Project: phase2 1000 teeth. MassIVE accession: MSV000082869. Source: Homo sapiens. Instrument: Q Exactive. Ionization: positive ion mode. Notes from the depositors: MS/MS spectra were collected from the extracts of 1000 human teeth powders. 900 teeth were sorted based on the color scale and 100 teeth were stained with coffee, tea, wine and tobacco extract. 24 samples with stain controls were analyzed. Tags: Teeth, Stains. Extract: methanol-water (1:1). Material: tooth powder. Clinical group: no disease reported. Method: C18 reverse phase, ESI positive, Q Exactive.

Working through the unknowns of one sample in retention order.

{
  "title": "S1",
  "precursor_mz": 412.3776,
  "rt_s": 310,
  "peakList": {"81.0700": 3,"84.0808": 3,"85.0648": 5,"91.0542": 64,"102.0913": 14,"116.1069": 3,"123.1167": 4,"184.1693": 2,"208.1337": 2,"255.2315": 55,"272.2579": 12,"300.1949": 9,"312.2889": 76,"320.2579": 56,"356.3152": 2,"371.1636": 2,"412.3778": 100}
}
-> Ion C25H50NO3+, likely [M+H]+ of C25H49NO3; structure open. This scan alone may not settle the call.
Peak formulas, by exact mass: 412.3778: C25H50NO3+ (precursor) | 312.2889: C19H38NO2+ | 272.2579: C16H34NO2+ | 255.2315: C16H31O2+ | 123.1167: C9H15+ | 102.0913: C5H12NO+ | 91.0542: C7H7+ | 85.0648: C5H9O+ | 84.0808: C5H10N+
Chance of each structure for C25H49NO3 [M+H]+: CCCCCCCCCCCCCC(=O)OCCN1C(C)(C)CC(O)CC1(C)C (in silico) 0.16 | not listed 0.84

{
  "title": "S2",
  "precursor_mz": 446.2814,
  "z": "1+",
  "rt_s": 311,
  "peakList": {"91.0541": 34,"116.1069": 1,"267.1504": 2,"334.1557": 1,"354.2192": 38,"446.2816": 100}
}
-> [M]+ of C27H41ClNO2; best candidate, uncertain: Strepthonium A, CC(C)(C)CC(C)(C)c1ccc(OCCOCC[N+](C)(C)Cc2ccccc2)c(Cl)c1. Class: Benzene and substituted derivatives.
Peak formulas, by exact mass: 446.2816: C27H41ClNO2+ (precursor) | 354.2192: C20H33ClNO2+ (C7H8 lost) | 267.1504: C16H24ClO+ | 91.0541: C7H7+
Chance of each structure for C27H41ClNO2 [M]+: Strepthonium A, CC(C)(C)CC(C)(C)c1ccc(OCCOCC[N+](C)(C)Cc2ccccc2)c(Cl)c1 0.65 | not listed 0.35

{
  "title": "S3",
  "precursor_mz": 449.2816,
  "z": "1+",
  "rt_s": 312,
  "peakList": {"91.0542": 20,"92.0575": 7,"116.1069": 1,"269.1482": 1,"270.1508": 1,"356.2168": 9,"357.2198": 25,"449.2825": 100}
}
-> By mass alone: 91.0542 C7H7+. Tentative formulas, best first: C25H41N2O3S+ 0.08.

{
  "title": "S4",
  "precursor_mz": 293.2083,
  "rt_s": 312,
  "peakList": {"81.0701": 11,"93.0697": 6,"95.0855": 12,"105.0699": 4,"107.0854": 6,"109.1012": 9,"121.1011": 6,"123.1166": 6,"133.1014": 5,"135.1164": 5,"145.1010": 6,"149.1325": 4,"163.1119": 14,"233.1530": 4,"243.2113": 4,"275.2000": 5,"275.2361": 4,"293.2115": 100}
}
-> By mass alone: 123.1166 C9H15+, 109.1012 C8H13+, 95.0855 C7H11+, 93.0697 C7H9+, 81.0701 C6H9+. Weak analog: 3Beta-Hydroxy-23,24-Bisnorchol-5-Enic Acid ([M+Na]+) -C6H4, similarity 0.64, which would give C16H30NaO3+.

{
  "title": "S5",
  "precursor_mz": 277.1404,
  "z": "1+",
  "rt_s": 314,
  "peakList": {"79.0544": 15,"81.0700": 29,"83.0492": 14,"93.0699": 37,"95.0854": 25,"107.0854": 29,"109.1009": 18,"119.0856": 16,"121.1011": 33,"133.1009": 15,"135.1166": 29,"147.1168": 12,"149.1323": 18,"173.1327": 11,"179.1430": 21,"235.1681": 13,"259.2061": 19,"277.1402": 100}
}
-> Ion C14H22NaO4+, likely [M+Na]+ of C14H22O4; structure open. This scan alone may not settle the call.
Peak formulas, by exact mass: 277.1402: C14H22NaO4+ (precursor) | 179.1430: C12H19O+ (C2H3NaO3 lost) | 173.1327: C13H17+ | 149.1323: C11H17+ | 147.1168: C11H15+ | 135.1166: C10H15+ | 133.1009: C10H13+ | 121.1011: C9H13+ | 119.0856: C9H11+ | 109.1009: C8H13+ | 107.0854: C8H11+ | 95.0854: C7H11+ | 93.0699: C7H9+ | 83.0492: C5H7O+ | 81.0700: C6H9+ | 79.0544: C6H7+

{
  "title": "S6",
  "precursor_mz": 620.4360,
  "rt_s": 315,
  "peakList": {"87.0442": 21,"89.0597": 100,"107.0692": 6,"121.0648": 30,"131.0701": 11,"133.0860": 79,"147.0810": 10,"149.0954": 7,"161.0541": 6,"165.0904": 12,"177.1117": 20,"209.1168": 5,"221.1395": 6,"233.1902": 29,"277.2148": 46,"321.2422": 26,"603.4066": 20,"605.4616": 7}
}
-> [M+NH4]+ of C32H58O10; best candidate, uncertain: Igepal CA, CC(C)(C)CC(C)(C)c1ccc(OCCOCCOCCOCCOCCOCCOCCOCCOCCO)cc1. Class: Benzene and substituted derivatives.
Peak formulas, by exact mass: 321.2422: C20H33O3+ | 277.2148: C18H29O2+ | 233.1902: C16H25O+ | 209.1168: C12H17O3+ | 177.1117: C8H17O4+ | 165.0904: C10H13O2+ | 149.0954: C10H13O+ | 147.0810: C10H11O+ | 133.0860: C6H13O3+ | 131.0701: C6H11O3+ | 121.0648: C8H9O+ | 107.0692: C4H11O3+ | 89.0597: C4H9O2+ | 87.0442: C4H7O2+
Chance of each structure for C32H58O10 [M+NH4]+: Igepal CA, CC(C)(C)CC(C)(C)c1ccc(OCCOCCOCCOCCOCCOCCOCCOCCOCCO)cc1 0.55 | CCCCCCCCc1ccc(OCCOCCOCCOCCOCCOCCOCCOCCOCCO)cc1 0.13 | not listed 0.32

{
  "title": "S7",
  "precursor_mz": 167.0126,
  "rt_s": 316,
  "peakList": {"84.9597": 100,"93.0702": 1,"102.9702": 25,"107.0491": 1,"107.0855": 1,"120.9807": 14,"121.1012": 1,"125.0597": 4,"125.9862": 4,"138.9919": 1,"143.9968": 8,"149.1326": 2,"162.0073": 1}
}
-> Reads as inorganic or metal-containing ion.

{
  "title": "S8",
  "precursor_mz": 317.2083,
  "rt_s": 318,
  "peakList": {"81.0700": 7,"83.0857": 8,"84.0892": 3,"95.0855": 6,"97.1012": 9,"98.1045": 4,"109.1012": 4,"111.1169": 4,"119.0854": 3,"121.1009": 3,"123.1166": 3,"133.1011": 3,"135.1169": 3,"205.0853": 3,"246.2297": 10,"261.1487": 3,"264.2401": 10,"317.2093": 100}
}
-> Ion C18H30NaO3+, likely [M+Na]+ of C18H30O3; structure open. Another ion of the same compound would help confirm this.
Peak formulas, by exact mass: 317.2093: C18H30NaO3+ (precursor) | 135.1169: C10H15+ | 133.1011: C10H13+ | 123.1166: C9H15+ | 121.1009: C9H13+ | 119.0854: C9H11+ | 111.1169: C8H15+ | 109.1012: C8H13+ | 97.1012: C7H13+ | 95.0855: C7H11+ | 83.0857: C6H11+ | 81.0700: C6H9+

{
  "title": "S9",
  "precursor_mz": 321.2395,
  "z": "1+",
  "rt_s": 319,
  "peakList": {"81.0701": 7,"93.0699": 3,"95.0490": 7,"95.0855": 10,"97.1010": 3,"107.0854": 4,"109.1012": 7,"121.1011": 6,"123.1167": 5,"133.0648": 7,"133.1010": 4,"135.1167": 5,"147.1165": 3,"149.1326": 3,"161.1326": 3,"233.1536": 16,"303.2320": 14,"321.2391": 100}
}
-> Ion C18H34NaO3+, likely [M+Na]+ of C18H34O3; structure open. Another ion of the same compound would help confirm this.
Peak formulas, by exact mass: 321.2391: C18H34NaO3+ (precursor) | 161.1326: C12H17+ | 149.1326: C11H17+ | 147.1165: C11H15+ | 135.1167: C10H15+ | 133.1010: C10H13+ | 123.1167: C9H15+ | 121.1011: C9H13+ | 109.1012: C8H13+ | 107.0854: C8H11+ | 97.1010: C7H13+ | 95.0855: C7H11+ | 95.0490: C6H7O+ | 93.0699: C7H9+ | 81.0701: C6H9+

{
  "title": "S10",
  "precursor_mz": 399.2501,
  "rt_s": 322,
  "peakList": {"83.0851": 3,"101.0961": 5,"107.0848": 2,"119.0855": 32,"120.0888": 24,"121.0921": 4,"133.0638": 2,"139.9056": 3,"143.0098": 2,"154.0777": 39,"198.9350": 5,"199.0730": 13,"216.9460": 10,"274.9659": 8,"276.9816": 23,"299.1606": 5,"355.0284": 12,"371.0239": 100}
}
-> Ion formula probably C18H40O7P+.

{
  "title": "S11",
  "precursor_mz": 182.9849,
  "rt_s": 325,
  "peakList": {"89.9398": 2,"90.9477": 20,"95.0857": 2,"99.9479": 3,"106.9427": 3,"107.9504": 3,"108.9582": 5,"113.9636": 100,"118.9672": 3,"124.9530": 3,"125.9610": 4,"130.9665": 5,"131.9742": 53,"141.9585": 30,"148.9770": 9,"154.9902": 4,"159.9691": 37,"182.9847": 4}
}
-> Reads as inorganic or metal-containing ion.

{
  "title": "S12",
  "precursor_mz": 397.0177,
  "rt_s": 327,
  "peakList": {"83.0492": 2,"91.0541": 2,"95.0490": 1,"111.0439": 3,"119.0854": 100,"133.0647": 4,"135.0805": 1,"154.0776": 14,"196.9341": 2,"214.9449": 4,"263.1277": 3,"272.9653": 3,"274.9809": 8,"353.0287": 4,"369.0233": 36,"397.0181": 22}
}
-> Losses from the precursor: CO to 369.0233. By mass alone: 119.0854 C9H11+. Tentative formulas, best first: C19H14BrN2O3+ 0.33.

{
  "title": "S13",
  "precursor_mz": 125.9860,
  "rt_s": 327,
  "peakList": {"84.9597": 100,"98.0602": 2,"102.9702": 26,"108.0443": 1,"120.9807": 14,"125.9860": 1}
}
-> Reads as calcium adduct ion (CaC3H4NO2+).

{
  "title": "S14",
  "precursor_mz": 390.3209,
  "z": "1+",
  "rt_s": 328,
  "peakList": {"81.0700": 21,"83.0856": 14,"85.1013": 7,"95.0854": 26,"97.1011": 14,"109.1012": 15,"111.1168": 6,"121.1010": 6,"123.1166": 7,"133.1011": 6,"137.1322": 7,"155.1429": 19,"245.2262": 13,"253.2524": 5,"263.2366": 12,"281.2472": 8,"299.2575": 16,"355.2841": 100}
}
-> Probably MG 18:1;O, C21H40O5, as [M+NH4]+.
Peak formulas, by exact mass: 355.2841: C21H39O4+ (H2O + NH3 lost) | 299.2575: C18H35O3+ (C3H9NO2 lost) | 281.2472: C18H33O2+ | 263.2366: C18H31O+ | 253.2524: C17H33O+ | 245.2262: C18H29+ | 155.1429: C10H19O+ | 137.1322: C10H17+ | 133.1011: C10H13+ | 123.1166: C9H15+ | 121.1010: C9H13+ | 111.1168: C8H15+ | 109.1012: C8H13+ | 97.1011: C7H13+ | 95.0854: C7H11+ | 85.1013: C6H13+ | 83.0856: C6H11+ | 81.0700: C6H9+

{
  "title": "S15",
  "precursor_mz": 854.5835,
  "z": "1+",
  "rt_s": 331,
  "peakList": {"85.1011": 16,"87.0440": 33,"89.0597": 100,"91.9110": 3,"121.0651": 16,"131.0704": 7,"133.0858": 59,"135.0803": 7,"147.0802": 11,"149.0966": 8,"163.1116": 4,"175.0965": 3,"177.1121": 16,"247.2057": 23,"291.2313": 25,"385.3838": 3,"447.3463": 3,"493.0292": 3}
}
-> Tentatively CCCCCCCCCc1ccc(OCCOCCOCCOCCOCCOCCOCCOCCOCCOCCOCCOCCOCCOCCO)cc1 or a related isomer (C43H80O15, [M+NH4]+).
Peak formulas, by exact mass: 291.2313: C19H31O2+ | 247.2057: C17H27O+ | 177.1121: C8H17O4+ | 163.1116: C11H15O+ | 149.0966: C10H13O+ | 147.0802: C10H11O+ | 135.0803: C9H11O+ | 133.0858: C6H13O3+ | 131.0704: C6H11O3+ | 121.0651: C8H9O+ | 89.0597: C4H9O2+ | 87.0440: C4H7O2+ | 85.1011: C6H13+
Chance of each structure for C43H80O15 [M+NH4]+: CCCCCCCCCc1ccc(OCCOCCOCCOCCOCCOCCOCCOCCOCCOCCOCCOCCOCCOCCO)cc1 0.33 | CCC(C)CCC(CC)c1ccc(OCCOCCOCCOCCOCCOCCOCCOCCOCCOCCOCCOCCOCCOCCO)cc1 0.06 | CCCCCCC(C)(C)c1ccc(OCCOCCOCCOCCOCCOCCOCCOCCOCCOCCOCCOCCOCCOCCO)cc1 0.04 | not listed 0.57

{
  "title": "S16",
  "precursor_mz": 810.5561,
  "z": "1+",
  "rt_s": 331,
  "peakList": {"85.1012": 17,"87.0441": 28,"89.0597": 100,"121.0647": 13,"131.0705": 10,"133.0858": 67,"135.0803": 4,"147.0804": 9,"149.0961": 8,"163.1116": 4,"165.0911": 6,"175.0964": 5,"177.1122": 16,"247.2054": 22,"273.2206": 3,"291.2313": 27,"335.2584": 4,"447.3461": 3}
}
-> Tentatively CCCCCCCCCc1ccc(OCCOCCOCCOCCOCCOCCOCCOCCOCCOCCOCCOCCOCCO)cc1 or a related isomer (C41H76O14, [M+NH4]+).
Peak formulas, by exact mass: 291.2313: C19H31O2+ | 247.2054: C17H27O+ | 177.1122: C8H17O4+ | 175.0964: C8H15O4+ | 165.0911: C10H13O2+ | 163.1116: C11H15O+ | 149.0961: C10H13O+ | 147.0804: C10H11O+ | 133.0858: C6H13O3+ | 131.0705: C6H11O3+ | 121.0647: C8H9O+ | 89.0597: C4H9O2+ | 87.0441: C4H7O2+ | 85.1012: C6H13+
Chance of each structure for C41H76O14 [M+NH4]+: CCCCCCCCCc1ccc(OCCOCCOCCOCCOCCOCCOCCOCCOCCOCCOCCOCCOCCO)cc1 0.23 | CCCCCCC(C)(C)c1ccc(OCCOCCOCCOCCOCCOCCOCCOCCOCCOCCOCCOCCOCCO)cc1 0.05 | CCC(C)CCC(CC)c1ccc(OCCOCCOCCOCCOCCOCCOCCOCCOCCOCCOCCOCCOCCO)cc1 0.05 | CCCCCC(C)(CC)c1ccc(OCCOCCOCCOCCOCCOCCOCCOCCOCCOCCOCCOCCOCCO)cc1 0.03 | not listed 0.64

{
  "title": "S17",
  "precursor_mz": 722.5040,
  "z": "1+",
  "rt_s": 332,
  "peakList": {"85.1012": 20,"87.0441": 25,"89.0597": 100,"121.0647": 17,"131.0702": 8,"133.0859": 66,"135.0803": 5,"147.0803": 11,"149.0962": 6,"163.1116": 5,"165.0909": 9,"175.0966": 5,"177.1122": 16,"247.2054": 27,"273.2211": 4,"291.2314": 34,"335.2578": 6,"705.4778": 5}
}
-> Tentatively CCCCCCCCCc1ccc(OCCOCCOCCOCCOCCOCCOCCOCCOCCOCCOCCO)cc1 or a related isomer (C37H68O12, [M+NH4]+). Class: Phenol ethers.
Peak formulas, by exact mass: 705.4778: C37H69O12+ (NH3 lost) | 335.2578: C21H35O3+ | 291.2314: C19H31O2+ | 247.2054: C17H27O+ | 177.1122: C8H17O4+ | 175.0966: C8H15O4+ | 165.0909: C10H13O2+ | 163.1116: C11H15O+ | 149.0962: C10H13O+ | 147.0803: C10H11O+ | 135.0803: C9H11O+ | 133.0859: C6H13O3+ | 131.0702: C6H11O3+ | 121.0647: C8H9O+ | 89.0597: C4H9O2+ | 87.0441: C4H7O2+ | 85.1012: C6H13+
Chance of each structure for C37H68O12 [M+NH4]+: CCCCCCCCCc1ccc(OCCOCCOCCOCCOCCOCCOCCOCCOCCOCCOCCO)cc1 0.34 | CCCCCCC(C)(C)c1ccc(OCCOCCOCCOCCOCCOCCOCCOCCOCCOCCOCCO)cc1 0.09 | CCC(C)CCC(CC)c1ccc(OCCOCCOCCOCCOCCOCCOCCOCCOCCOCCOCCO)cc1 0.04 | not listed 0.53

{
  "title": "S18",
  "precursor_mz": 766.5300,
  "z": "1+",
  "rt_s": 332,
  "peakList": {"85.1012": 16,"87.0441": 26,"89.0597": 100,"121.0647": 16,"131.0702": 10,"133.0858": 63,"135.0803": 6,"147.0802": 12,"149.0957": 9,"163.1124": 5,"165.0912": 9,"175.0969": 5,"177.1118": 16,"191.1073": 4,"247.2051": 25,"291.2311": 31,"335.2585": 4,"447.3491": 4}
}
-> Tentatively CCCCCCCCCc1ccc(OCCOCCOCCOCCOCCOCCOCCOCCOCCOCCOCCOCCO)cc1 or a related isomer (C39H72O13, [M+NH4]+).
Peak formulas, by exact mass: 291.2311: C19H31O2+ | 247.2051: C17H27O+ | 177.1118: C8H17O4+ | 175.0969: C8H15O4+ | 165.0912: C10H13O2+ | 163.1124: C11H15O+ | 149.0957: C10H13O+ | 147.0802: C10H11O+ | 135.0803: C9H11O+ | 133.0858: C6H13O3+ | 131.0702: C6H11O3+ | 121.0647: C8H9O+ | 89.0597: C4H9O2+ | 87.0441: C4H7O2+ | 85.1012: C6H13+
Chance of each structure for C39H72O13 [M+NH4]+: CCCCCCCCCc1ccc(OCCOCCOCCOCCOCCOCCOCCOCCOCCOCCOCCOCCO)cc1 0.33 | CCCCCCC(C)(C)c1ccc(OCCOCCOCCOCCOCCOCCOCCOCCOCCOCCOCCOCCO)cc1 0.04 | not listed 0.63

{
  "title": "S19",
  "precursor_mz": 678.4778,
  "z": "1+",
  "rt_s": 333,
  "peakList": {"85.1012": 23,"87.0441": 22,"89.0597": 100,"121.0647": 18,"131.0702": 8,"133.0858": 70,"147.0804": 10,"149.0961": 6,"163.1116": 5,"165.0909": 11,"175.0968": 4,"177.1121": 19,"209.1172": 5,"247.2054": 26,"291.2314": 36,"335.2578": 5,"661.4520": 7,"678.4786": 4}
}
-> Tentatively CCCCCCCCCc1ccc(OCCOCCOCCOCCOCCOCCOCCOCCOCCOCCO)cc1 or a related isomer (C35H64O11, [M+NH4]+).
Peak formulas, by exact mass: 678.4786: C35H68NO11+ (precursor) | 661.4520: C35H65O11+ (NH3 lost) | 335.2578: C21H35O3+ | 291.2314: C19H31O2+ | 247.2054: C17H27O+ | 209.1172: C12H17O3+ | 177.1121: C8H17O4+ | 175.0968: C8H15O4+ | 165.0909: C10H13O2+ | 163.1116: C11H15O+ | 149.0961: C10H13O+ | 147.0804: C10H11O+ | 133.0858: C6H13O3+ | 131.0702: C6H11O3+ | 121.0647: C8H9O+ | 89.0597: C4H9O2+ | 87.0441: C4H7O2+ | 85.1012: C6H13+
Chance of each structure for C35H64O11 [M+NH4]+: CCCCCCCCCc1ccc(OCCOCCOCCOCCOCCOCCOCCOCCOCCOCCO)cc1 0.18 | CCCCCCC(C)(C)c1ccc(OCCOCCOCCOCCOCCOCCOCCOCCOCCOCCO)cc1 0.14 | CC(C)CC(C)CC(C)c1ccc(OCCOCCOCCOCCOCCOCCOCCOCCOCCOCCO)cc1 0.06 | not listed 0.62

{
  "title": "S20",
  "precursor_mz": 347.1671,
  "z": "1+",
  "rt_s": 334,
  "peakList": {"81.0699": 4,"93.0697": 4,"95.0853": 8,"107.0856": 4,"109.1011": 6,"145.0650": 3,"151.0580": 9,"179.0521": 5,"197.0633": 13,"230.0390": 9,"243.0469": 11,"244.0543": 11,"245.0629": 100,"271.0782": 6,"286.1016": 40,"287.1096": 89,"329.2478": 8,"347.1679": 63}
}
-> By mass alone: 109.1011 C8H13+, 95.0853 C7H11+. Tentative formulas, best first: C20H27O3S+ 0.27.

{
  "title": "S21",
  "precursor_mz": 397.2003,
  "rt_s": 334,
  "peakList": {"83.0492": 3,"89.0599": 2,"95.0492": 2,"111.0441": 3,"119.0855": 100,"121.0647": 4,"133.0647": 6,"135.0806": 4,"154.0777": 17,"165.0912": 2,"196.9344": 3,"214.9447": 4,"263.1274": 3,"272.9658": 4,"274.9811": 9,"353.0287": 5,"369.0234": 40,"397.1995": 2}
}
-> The ion is C24H29O5+. This scan alone may not settle the call.
Peak formulas, by exact mass: 397.1995: C24H29O5+ (precursor) | 154.0777: C12H10+• | 133.0647: C9H9O+ | 119.0855: C9H11+
Chance of each structure for C24H30O6 [M+H-H2O]+: Dimethyldibenzylidene sorbitol, Cc1ccc(C2OC3COC(c4ccc(C)c(C)c4)OC3C(C(O)CO)O2)cc1C 0.17 | Cc1ccc(C)c(C2OC3COC(c4cc(C)ccc4C)OC3C(C(O)CO)O2)c1 0.06 | not listed 0.77

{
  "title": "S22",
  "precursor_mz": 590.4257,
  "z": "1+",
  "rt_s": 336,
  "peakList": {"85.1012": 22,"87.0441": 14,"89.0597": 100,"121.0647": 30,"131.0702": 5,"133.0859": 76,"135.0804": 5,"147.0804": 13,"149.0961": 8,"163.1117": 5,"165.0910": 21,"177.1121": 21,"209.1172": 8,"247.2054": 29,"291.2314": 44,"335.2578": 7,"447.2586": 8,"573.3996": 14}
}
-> Tentatively CCCCCCCCCc1ccc(OCCOCCOCCOCCOCCOCCOCCOCCO)cc1 or a related isomer (C31H56O9, [M+NH4]+).
Peak formulas, by exact mass: 573.3996: C31H57O9+ (NH3 lost) | 447.2586: C22H39O9+ | 291.2314: C19H31O2+ | 247.2054: C17H27O+ | 209.1172: C12H17O3+ | 165.0910: C10H13O2+ | 163.1117: C11H15O+ | 149.0961: C10H13O+ | 147.0804: C10H11O+ | 135.0804: C9H11O+ | 131.0702: C6H11O3+ | 121.0647: C8H9O+ | 87.0441: C4H7O2+ | 85.1012: C6H13+
Chance of each structure for C31H56O9 [M+NH4]+: CCCCCCCCCc1ccc(OCCOCCOCCOCCOCCOCCOCCOCCO)cc1 0.30 | CCCCCCC(C)(C)c1ccc(OCCOCCOCCOCCOCCOCCOCCOCCO)cc1 0.20 | not listed 0.50

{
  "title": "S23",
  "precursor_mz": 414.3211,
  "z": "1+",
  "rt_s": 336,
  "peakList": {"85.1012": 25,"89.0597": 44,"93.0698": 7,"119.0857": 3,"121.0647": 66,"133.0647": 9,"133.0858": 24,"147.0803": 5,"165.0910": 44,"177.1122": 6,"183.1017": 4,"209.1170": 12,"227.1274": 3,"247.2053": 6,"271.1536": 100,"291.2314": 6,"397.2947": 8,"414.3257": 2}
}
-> Ion C23H44NO5+, likely [M+NH4]+ of C23H40O5; structure open.
Peak formulas, by exact mass: 414.3257: C23H44NO5+ (precursor) | 397.2947: C23H41O5+ (NH3 lost) | 271.1536: C14H23O5+ | 209.1170: C12H17O3+ | 165.0910: C10H13O2+ | 147.0803: C10H11O+ | 133.0647: C9H9O+ | 121.0647: C8H9O+ | 93.0698: C7H9+ | 85.1012: C6H13+
Chance of each structure for C23H40O5 [M+NH4]+: CCCCCCC(C)(C)c1ccc(OCCOCCOCCOCCO)cc1 0.30 | not listed 0.70

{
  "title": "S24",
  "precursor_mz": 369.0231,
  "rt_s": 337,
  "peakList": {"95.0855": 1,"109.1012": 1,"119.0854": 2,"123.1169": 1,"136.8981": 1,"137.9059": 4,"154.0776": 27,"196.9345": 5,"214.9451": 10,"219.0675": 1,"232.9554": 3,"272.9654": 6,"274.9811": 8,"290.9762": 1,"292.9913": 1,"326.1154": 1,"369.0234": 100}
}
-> Reads as inorganic or metal-containing ion.

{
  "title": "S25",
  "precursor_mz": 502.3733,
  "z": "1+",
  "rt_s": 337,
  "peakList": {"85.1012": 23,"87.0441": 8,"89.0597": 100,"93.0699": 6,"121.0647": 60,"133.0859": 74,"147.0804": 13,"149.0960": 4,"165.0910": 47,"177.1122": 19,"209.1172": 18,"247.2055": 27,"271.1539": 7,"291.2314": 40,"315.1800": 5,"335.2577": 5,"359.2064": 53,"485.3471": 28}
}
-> Tentatively CCCCCCCCCc1ccc(OCCOCCOCCOCCOCCOCCO)cc1 or a related isomer (C27H48O7, [M+NH4]+).
Peak formulas, by exact mass: 485.3471: C27H49O7+ (NH3 lost) | 359.2064: C18H31O7+ | 315.1800: C16H27O6+ | 271.1539: C14H23O5+ | 247.2055: C17H27O+ | 209.1172: C12H17O3+ | 165.0910: C10H13O2+ | 149.0960: C10H13O+ | 147.0804: C10H11O+ | 121.0647: C8H9O+ | 93.0699: C7H9+ | 87.0441: C4H7O2+ | 85.1012: C6H13+
Chance of each structure for C27H48O7 [M+NH4]+: CCCCCCC(C)(C)c1ccc(OCCOCCOCCOCCOCCOCCO)cc1 0.21 | CCCCCCCCCc1ccc(OCCOCCOCCOCCOCCOCCO)cc1 0.14 | not listed 0.65
